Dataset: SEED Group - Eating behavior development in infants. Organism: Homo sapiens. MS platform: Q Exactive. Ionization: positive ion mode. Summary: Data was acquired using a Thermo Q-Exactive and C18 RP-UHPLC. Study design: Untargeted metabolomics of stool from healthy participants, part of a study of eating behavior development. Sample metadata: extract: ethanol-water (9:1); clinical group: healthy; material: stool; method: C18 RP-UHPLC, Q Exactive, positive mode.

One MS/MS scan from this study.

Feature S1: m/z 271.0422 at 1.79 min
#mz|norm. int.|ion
56.9653|0.10|
84.9599|0.07|
89.0599|0.07|C4H9O2+
174.9851|0.11|C3H4NaO7+ (loss of C6H8O)
189.0435|0.15|
192.9113|0.05|
207.0543|0.15|
210.9853|0.10|C6H4NaO7+ (loss of C3H8O)
225.0648|0.07|
230.0700|0.08|
235.0204|0.05|
248.0812|0.07|
253.0319|1.00|C9H10NaO7+ (loss of H2O)
271.0425|0.29|C9H12NaO8+ precursor
Identity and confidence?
C9H12NaO8+; most likely C9H12O8 as [M+Na]+. No structure assigned.
